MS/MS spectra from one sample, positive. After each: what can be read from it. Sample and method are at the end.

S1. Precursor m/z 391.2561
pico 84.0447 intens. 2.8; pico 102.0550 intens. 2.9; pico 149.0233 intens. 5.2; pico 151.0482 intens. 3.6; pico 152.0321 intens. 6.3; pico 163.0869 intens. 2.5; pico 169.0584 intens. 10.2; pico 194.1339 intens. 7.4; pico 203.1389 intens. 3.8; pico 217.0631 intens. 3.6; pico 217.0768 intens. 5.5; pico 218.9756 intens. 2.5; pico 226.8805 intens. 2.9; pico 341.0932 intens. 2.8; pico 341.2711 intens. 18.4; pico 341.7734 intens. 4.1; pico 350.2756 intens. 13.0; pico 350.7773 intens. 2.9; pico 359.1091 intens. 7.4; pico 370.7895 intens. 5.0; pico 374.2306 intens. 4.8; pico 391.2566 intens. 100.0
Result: The ion is C20H36N2NaO4+. Another ion of the same compound would help confirm this. It comes off at 14.6 min.

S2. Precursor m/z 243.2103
pico 67.0549 intens. 4.9 (C5H7+); pico 81.0704 intens. 6.9 (C6H9+); pico 93.0704 intens. 6.5 (C7H9+); pico 95.0860 intens. 7.3 (C7H11+); pico 105.0703 intens. 4.3 (C8H9+); pico 109.1015 intens. 4.6 (C8H13+); pico 119.0857 intens. 5.6 (C9H11+); pico 121.1014 intens. 6.3 (C9H13+); pico 131.0856 intens. 5.3 (C10H11+); pico 133.1013 intens. 6.5 (C10H13+); pico 135.1169 intens. 4.9 (C10H15+); pico 142.0175 intens. 6.5; pico 145.1012 intens. 7.3 (C11H13+); pico 147.1168 intens. 9.3 (C11H15+); pico 159.1168 intens. 7.6 (C12H15+); pico 161.1325 intens. 9.8 (C12H17+); pico 173.1324 intens. 10.2 (C13H17+); pico 187.1483 intens. 6.7 (C14H19+); pico 203.0338 intens. 23.7; pico 221.0444 intens. 5.9; pico 223.1221 intens. 6.4; pico 243.2106 intens. 100.0 (precursor)
Result: The ion is C18H27+. It comes off at 14.7 min.
Possible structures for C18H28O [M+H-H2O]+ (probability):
0.04 CCC=CCC=CCC=CC=CC(O)CC=CCC (in silico)
0.03 CCC=CCC=CC=CC(O)CC=CCC=CCC (in silico)
0.03 CCC=CCC=CCC=CCC=CC=CC(O)CC (in silico)
0.90 other

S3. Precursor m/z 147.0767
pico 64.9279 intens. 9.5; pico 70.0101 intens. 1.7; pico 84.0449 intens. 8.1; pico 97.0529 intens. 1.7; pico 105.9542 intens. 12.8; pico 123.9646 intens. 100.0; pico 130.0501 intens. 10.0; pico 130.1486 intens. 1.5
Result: The ion is C5H11N2O3+. Much of the strong signal is not assigned to this ion. It comes off at 14.7 min.

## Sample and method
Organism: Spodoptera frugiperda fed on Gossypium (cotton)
Mass spectrometer: Q Exactive
Preparation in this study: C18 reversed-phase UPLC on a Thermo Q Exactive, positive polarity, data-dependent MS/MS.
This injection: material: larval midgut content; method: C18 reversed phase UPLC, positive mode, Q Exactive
Dataset: Massive Cotton pos gutcontent faeces
Accession: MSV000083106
